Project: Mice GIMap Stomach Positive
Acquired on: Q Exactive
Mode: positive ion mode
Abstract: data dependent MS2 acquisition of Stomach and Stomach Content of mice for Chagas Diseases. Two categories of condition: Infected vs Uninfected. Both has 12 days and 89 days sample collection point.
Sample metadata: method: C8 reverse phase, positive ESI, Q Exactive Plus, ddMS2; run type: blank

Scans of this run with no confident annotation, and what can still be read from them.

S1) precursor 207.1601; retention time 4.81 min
56.050 20 C3H6N+ (loss of C8H13N3)
67.054 10 C5H7+ (loss of C6H12N4)
68.049 10 C4H6N+ (loss of C7H13N3)
70.065 22 C4H8N+ (loss of C7H11N3)
73.065 32
83.060 51 C4H7N2+ (loss of C7H12N2)
95.060 29 C5H7N2+ (loss of C6H12N2)
97.076 25 C5H9N2+ (loss of C6H10N2)
104.107 18
110.071 9 C5H8N3+ (loss of C6H11N)
111.092 19 C6H11N2+ (loss of C5H8N2)
112.087 10 C5H10N3+ (loss of C6H9N)
115.964 29
123.092 24 C7H11N2+ (loss of C4H8N2)
124.087 59 C6H10N3+ (loss of C5H9N)
136.086 9 C7H10N3+ (loss of C4H9N)
137.082 22 C6H9N4+ (loss of C5H10)
148.087 55 C8H10N3+ (loss of C3H9N)
164.118 35 C9H14N3+ (loss of C2H5N)
165.113 100 C8H13N4+ (loss of C3H6)
166.097 21
207.162 33 C11H19N4+ precursor
Which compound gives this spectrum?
Likely formula C11H18N4 ([M+H]+, ion C11H19N4+). Estimated probability 0.80.

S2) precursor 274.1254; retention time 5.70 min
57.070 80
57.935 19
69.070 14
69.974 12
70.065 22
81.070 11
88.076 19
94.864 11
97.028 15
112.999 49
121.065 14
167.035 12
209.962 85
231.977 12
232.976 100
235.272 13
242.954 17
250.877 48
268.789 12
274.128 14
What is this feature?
Small ions: 121.065 C8H9O+, 88.076 C4H10NO+, 81.070 C6H9+, 70.065 C4H8N+, 69.070 C5H9+, 57.070 C4H9+.

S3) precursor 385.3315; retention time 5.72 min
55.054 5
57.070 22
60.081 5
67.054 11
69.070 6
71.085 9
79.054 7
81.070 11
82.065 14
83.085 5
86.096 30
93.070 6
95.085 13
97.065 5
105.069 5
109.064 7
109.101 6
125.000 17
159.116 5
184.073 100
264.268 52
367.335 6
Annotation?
Small ions: 159.116 C12H15+, 109.101 C8H13+, 109.064 C7H9O+, 97.065 C6H9O+, 95.085 C7H11+, 93.070 C7H9+, 86.096 C5H12N+, 82.065 C5H8N+, 81.070 C6H9+, 79.054 C6H7+, 71.085 C5H11+, 69.070 C5H9+, 67.054 C5H7+, 60.081 C3H10N+, 57.070 C4H9+.

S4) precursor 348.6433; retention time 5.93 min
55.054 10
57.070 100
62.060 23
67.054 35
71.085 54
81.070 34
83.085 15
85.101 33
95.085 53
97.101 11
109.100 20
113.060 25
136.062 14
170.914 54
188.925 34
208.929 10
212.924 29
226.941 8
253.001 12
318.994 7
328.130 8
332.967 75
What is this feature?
Small ions: 136.062 C5H6N5+, 113.060 C6H9O2+, 97.101 C7H13+, 95.085 C7H11+, 85.101 C6H13+, 83.085 C6H11+, 81.070 C6H9+, 71.085 C5H11+, 67.054 C5H7+, 62.060 C2H8NO+, 57.070 C4H9+, 55.054 C4H7+.

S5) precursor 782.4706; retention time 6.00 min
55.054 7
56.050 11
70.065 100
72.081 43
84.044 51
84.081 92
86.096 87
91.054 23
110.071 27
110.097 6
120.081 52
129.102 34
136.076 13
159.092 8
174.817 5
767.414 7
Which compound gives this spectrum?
Small ions: 159.092 C10H11N2+, 136.076 C8H10NO+, 129.102 C6H13N2O+, 120.081 C8H10N+, 110.071 C5H8N3+, 91.054 C7H7+, 86.096 C5H12N+, 84.081 C5H10N+, 84.044 C4H6NO+, 72.081 C4H10N+, 70.065 C4H8N+, 56.050 C3H6N+, 55.054 C4H7+.
